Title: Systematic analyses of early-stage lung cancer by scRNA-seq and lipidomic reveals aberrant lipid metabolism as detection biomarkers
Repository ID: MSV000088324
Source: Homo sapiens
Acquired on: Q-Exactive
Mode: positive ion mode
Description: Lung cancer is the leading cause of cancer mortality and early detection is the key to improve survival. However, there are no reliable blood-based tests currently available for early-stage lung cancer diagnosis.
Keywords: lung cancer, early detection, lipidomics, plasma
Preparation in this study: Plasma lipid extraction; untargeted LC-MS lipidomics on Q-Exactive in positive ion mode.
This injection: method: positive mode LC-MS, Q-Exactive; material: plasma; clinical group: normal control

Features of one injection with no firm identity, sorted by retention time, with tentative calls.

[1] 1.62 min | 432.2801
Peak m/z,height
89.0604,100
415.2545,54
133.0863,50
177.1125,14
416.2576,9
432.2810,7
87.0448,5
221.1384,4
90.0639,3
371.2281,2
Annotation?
[M+NH4]+ of C18H38O10, probably Nonaethylene glycol, OCCOCCOCCOCCOCCOCCOCCOCCOCCO. Likely class: Organooxygen compounds.
Ranked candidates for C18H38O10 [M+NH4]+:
  Nonaethylene glycol, OCCOCCOCCOCCOCCOCCOCCOCCOCCO (0.87)
  none of these (0.13)
Fragment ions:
  87.0448 C4H7O2+
  89.0604 C4H9O2+ (piece *CCOCCO)
  133.0863 C6H13O3+ (piece *CCOCCOCCO)
  177.1125 C8H17O4+ (piece *CCOCCOCCOCCO)
  415.2545 C18H39O10+ (NH3 lost)
  432.2810 precursor

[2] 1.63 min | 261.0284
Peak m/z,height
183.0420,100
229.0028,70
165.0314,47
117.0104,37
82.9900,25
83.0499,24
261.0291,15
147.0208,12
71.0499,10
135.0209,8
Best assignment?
Likely calcium adduct ion: CaC8H13O7+.

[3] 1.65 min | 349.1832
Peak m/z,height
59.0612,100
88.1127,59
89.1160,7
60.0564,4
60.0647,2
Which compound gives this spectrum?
Ranked ion formulas (unconfirmed): C12H25N6O6+ (score 0.12, explains 83%). Low-mass fragments fit 88.1127 C5H14N+, 59.0612 C2H7N2+.

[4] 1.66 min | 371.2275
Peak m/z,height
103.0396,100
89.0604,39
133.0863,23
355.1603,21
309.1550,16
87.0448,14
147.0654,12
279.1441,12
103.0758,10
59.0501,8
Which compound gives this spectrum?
[M+H]+ of C16H34O9, probably Octaethylene glycol, OCCOCCOCCOCCOCCOCCOCCOCCO.
Ranked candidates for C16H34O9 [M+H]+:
  Octaethylene glycol, OCCOCCOCCOCCOCCOCCOCCOCCO (0.85)
  none of these (0.15)
Fragment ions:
  59.0501 C3H7O+
  87.0448 C4H7O2+
  89.0604 C4H9O2+ (piece *CCOCCO)
  103.0396 C4H7O3+
  103.0758 C5H11O2+
  133.0863 C6H13O3+ (piece *CCOCCOCCO)
  147.0654 C6H11O4+
  309.1550 C13H25O8+ (C3H10O lost)

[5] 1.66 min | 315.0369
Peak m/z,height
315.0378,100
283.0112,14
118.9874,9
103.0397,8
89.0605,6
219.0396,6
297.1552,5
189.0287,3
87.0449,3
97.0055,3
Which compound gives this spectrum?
Ion C7H18NaO8P2+, likely [M+Na]+ of C7H18O8P2; structure open.
Ranked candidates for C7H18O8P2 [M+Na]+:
  CP(=O)(O)OCC(CO)(CO)COP(C)(=O)O (0.36)
  COP(O)OCC(CO)(CO)COP(O)OC (in silico) (0.03)
  none of these (0.61)
Fragment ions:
  87.0449 C4H7O2+
  89.0605 C4H9O2+
  103.0397 C4H7O3+
  118.9874 CH5NaO3P+
  189.0287 C5H11NaO4P+
  219.0396 C6H13NaO5P+ (CH5O3P lost)
  283.0112 C6H14NaO7P2+ (CH4O lost)
  315.0378 precursor

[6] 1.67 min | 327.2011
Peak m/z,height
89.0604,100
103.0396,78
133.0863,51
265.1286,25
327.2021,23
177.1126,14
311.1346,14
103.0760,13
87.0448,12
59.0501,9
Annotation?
Tentatively heptaethylene glycol, OCCOCCOCCOCCOCCOCCOCCO (C14H30O8, [M+H]+). A better scan would help confirm this.
Ranked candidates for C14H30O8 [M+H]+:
  heptaethylene glycol, OCCOCCOCCOCCOCCOCCOCCO (0.52)
  none of these (0.48)
Fragment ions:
  59.0501 C3H7O+
  87.0448 C4H7O2+
  89.0604 C4H9O2+
  103.0396 C4H7O3+
  103.0760 C5H11O2+
  133.0863 C6H13O3+
  177.1126 C8H17O4+
  265.1286 C11H21O7+ (C3H10O lost)
  327.2021 precursor

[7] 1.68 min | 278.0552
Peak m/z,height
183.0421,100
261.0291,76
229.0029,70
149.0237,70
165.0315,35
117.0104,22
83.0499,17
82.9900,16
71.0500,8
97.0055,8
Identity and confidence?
Ion formula probably C6H18NO7P2+.
Fragment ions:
  71.0500 C4H7O+
  82.9900 H4O3P+
  83.0499 C5H7O+
  97.0055 CH6O3P+
  165.0315 C5H10O4P+
  229.0029 C5H11O6P2+ (CH7NO lost)
  261.0291 C6H15O7P2+ (NH3 lost)

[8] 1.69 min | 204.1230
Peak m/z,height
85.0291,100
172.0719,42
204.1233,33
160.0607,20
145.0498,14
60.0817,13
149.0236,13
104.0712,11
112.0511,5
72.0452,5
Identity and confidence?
Tentatively Acetylcarnitine, CC(=O)OC(CC(=O)O)C[N+](C)(C)C or a related isomer (C9H18NO4, [M]+).
Ranked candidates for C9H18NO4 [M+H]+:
  Acetylcarnitine, CC(=O)OC(CC(=O)O)C[N+](C)(C)C (0.30)
  none of these (0.70)
Fragment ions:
  60.0817 C3H10N+
  72.0452 C3H6NO+
  85.0291 C4H5O2+
  104.0712 C4H10NO2+
  145.0498 C6H9O4+ (C3H9N lost)
  160.0607 C6H10NO4+ (C3H8 lost)
  204.1233 precursor

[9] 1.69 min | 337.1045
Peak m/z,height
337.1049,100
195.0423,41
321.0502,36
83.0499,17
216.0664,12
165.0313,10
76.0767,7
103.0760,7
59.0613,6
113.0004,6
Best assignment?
Ion C15H22KO6+, likely [M+K]+ of C15H22O6; structure open. This ion alone may not settle the call.
Fragment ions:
  83.0499 C5H7O+
  103.0760 C5H11O2+
  113.0004 C3H6KO2+
  165.0313 C7H10KO2+
  195.0423 C8H12KO3+
  337.1049 precursor

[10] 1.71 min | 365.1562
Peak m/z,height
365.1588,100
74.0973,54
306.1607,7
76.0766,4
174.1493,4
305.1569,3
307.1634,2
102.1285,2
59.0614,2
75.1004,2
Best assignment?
Low-mass fragments fit 76.0766 C3H10NO+, 74.0973 C4H12N+.

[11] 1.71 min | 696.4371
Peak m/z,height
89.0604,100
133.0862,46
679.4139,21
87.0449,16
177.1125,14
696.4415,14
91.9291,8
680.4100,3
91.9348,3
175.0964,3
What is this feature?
[M+NH4]+ of C30H62O16, probably HO-PEG15-OH, OCCOCCOCCOCCOCCOCCOCCOCCOCCOCCOCCOCCOCCOCCOCCO.
Ranked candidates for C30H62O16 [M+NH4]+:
  HO-PEG15-OH, OCCOCCOCCOCCOCCOCCOCCOCCOCCOCCOCCOCCOCCOCCOCCO (0.87)
  none of these (0.13)
Fragment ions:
  87.0449 C4H7O2+
  89.0604 C4H9O2+ (piece *CCOCCO)
  133.0862 C6H13O3+ (piece *CCOCCOCCO)
  177.1125 C8H17O4+ (piece *CCOCCOCCOCCO)
  679.4139 C30H63O16+ (NH3 lost)
  696.4415 precursor

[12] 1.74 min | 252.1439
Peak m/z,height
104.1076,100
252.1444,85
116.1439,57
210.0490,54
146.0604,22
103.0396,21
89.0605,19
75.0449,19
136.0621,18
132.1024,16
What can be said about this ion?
Ion C10H22NO6+, likely [M]+ of C10H22NO6; structure open. A better scan would help confirm this.
Ranked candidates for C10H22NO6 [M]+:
  C[N+](C)(C)CCOC(=O)C(O)C(O)C(O)CO (in silico) (0.14)
  none of these (0.86)
Fragment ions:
  75.0449 C3H7O2+
  89.0605 C4H9O2+
  103.0396 C4H7O3+
  104.1076 C5H14NO+
  116.1439 C7H18N+
  132.1024 C6H14NO2+
  136.0621 C4H10NO4+
  252.1444 precursor

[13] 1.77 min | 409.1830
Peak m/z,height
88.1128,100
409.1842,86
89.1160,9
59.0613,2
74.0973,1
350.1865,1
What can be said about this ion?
Ion formula probably C16H34KO9+. This ion alone may not settle the call. Some main peaks are unassigned, so the spectrum may be mixed.

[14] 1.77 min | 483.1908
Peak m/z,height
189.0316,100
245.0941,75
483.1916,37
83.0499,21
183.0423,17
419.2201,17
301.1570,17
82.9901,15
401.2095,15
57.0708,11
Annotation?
Reads as metal adduct ion.

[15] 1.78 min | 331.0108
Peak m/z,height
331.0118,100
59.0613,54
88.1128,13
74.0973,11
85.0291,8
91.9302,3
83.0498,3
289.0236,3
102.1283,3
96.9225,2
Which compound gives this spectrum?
The ion is C7H18KO8P2+. This ion alone may not settle the call.

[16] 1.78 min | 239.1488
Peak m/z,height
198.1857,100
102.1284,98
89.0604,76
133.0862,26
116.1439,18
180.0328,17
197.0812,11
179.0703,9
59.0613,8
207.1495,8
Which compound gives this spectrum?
Ion formula probably C10H23O6+. Some main peaks are unassigned, so the spectrum may be mixed.

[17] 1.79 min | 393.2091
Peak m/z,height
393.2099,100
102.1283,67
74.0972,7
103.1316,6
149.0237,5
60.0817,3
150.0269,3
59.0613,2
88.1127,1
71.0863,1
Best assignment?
Ion formula probably C16H34NaO9+. This ion alone may not settle the call.

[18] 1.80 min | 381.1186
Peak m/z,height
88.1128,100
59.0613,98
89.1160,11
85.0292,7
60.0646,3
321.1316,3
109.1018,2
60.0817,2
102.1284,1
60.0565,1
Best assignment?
Low-mass fragments fit 88.1128 C5H14N+, 85.0292 C4H5O2+, 59.0613 C2H7N2+.

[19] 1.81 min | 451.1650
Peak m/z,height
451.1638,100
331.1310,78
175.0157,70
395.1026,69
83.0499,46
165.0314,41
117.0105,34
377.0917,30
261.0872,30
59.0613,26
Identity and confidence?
Ion formula probably C19H33O8P2+.
Fragment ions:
  83.0499 C5H7O+
  165.0314 C5H10O4P+
  175.0157 C6H8O4P+
  377.0917 C15H23O7P2+ (C4H10O lost)
  395.1026 C15H25O8P2+ (C4H8 lost)
  451.1638 precursor

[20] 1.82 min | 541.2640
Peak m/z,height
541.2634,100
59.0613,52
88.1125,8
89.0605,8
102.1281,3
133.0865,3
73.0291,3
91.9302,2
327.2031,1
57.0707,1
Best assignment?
Ion formula probably C22H46KO12+. This ion alone may not settle the call.

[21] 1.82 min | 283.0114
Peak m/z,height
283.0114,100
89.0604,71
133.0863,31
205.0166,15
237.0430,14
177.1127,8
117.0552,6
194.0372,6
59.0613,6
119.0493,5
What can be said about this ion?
Low-mass fragments fit 117.0552 C5H9O3+, 89.0604 C4H9O2+, 59.0613 C2H7N2+.

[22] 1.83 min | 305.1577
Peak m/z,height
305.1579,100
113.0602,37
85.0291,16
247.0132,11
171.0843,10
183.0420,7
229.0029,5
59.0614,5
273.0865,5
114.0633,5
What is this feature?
Tentatively Hexaethylene glycol, OCCOCCOCCOCCOCCOCCO (C12H26O7, [M+Na]+). This ion alone may not settle the call.
Fragment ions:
  85.0291 C4H5O2+
  113.0602 C6H9O2+
  305.1579 precursor

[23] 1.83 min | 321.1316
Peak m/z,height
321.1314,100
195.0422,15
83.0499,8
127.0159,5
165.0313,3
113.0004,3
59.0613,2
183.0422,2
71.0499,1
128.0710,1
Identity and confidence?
Ion C15H22NaO6+, likely [M+Na]+ of C15H22O6; structure open. This ion alone may not settle the call.
Fragment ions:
  71.0499 C4H7O+
  83.0499 C5H7O+
  127.0159 C7H4NaO+
  321.1314 precursor

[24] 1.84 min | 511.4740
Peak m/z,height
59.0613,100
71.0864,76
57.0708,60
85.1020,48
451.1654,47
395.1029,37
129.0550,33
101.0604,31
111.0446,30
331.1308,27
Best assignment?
Ion formula probably C32H63O4+.
Fragment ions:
  57.0708 C4H9+
  71.0864 C5H11+
  85.1020 C6H13+
  101.0604 C5H9O2+
  111.0446 C6H7O2+
  129.0550 C6H9O3+

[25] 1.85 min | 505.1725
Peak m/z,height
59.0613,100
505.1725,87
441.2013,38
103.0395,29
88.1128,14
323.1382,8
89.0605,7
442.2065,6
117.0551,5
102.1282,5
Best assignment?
Low-mass fragments fit 117.0551 C5H9O3+, 103.0395 C4H7O3+, 102.1282 C6H16N+, 89.0605 C4H9O2+, 88.1128 C5H14N+, 59.0613 C2H7N2+.

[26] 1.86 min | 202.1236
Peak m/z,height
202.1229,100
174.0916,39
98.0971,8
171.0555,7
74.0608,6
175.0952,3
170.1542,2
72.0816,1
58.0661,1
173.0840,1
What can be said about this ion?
Ion formula probably C13H16NO+.
Ranked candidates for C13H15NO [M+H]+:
  6-ethoxy-2,4-dimethylquinoline, CCOc1ccc2nc(C)cc(C)c2c1 (0.37)
  none of these (0.63)
Fragment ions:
  74.0608 C3H8NO+
  98.0971 C6H12N+
  174.0916 C11H12NO+ (C2H4 lost)
  202.1229 precursor

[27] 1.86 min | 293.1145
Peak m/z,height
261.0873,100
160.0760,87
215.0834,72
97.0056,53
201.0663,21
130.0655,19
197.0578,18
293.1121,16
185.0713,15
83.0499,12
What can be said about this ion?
Likely calcium adduct ion: CaC11H22N2O3Na+.

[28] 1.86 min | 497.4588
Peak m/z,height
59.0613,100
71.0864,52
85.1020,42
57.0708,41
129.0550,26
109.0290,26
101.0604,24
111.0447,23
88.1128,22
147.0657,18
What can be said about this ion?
The ion is C31H61O4+. A better scan would help confirm this.
Fragment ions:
  57.0708 C4H9+
  71.0864 C5H11+
  85.1020 C6H13+
  101.0604 C5H9O2+
  109.0290 C6H5O2+
  111.0447 C6H7O2+
  129.0550 C6H9O3+
  147.0657 C6H11O4+

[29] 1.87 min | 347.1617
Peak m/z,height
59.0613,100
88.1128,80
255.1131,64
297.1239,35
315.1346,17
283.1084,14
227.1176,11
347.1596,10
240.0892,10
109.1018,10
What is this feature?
Ion C18H23N2O5+, likely [M+H]+ of C18H22N2O5; structure open. A better scan would help confirm this.
Fragment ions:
  59.0613 C2H7N2+
  88.1128 C5H14N+
  109.1018 C8H13+
  227.1176 C14H15N2O+
  240.0892 C11H14NO5+
  255.1131 C15H15N2O2+ (C3H8O3 lost)
  283.1084 C16H15N2O3+ (C2H8O2 lost)
  297.1239 C17H17N2O3+ (CH6O2 lost)
  315.1346 C17H19N2O4+ (CH4O lost)
  347.1596 precursor

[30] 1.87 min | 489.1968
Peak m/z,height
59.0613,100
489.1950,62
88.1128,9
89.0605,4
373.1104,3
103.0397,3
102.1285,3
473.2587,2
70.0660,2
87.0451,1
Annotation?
Ion formula probably C20H34NaO12+. This ion alone may not settle the call. Some main peaks are unassigned, so the spectrum may be mixed.

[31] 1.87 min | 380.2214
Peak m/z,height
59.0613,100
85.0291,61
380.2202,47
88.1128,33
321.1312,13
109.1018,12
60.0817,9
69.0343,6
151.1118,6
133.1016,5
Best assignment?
Low-mass fragments fit 109.1018 C8H13+, 88.1128 C5H14N+, 85.0291 C4H5O2+, 60.0817 C3H10N+, 59.0613 C2H7N2+.

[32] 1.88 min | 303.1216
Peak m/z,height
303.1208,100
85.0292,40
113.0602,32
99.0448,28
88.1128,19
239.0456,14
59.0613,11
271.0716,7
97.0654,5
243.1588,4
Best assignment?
Low-mass fragments fit 88.1128 C5H14N+, 85.0292 C4H5O2+, 59.0613 C2H7N2+.

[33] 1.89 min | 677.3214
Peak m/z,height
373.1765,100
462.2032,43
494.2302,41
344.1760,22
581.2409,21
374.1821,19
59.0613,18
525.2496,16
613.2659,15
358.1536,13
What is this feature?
Ion formula probably C36H45N4O9+.
Fragment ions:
  59.0613 C2H7N2+
  344.1760 C22H22N3O+
  358.1536 C16H24NO8+
  462.2032 C26H28N3O5+
  494.2302 C27H32N3O6+
  581.2409 C33H33N4O6+ (C3H12O3 lost)
  613.2659 C34H37N4O7+ (C2H8O2 lost)

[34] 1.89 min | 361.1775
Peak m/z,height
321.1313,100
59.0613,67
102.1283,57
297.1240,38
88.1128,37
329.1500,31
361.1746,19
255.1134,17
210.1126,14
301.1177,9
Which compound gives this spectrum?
The ion is C22H26NaO3+. This ion alone may not settle the call. Some main peaks are unassigned, so the spectrum may be mixed.
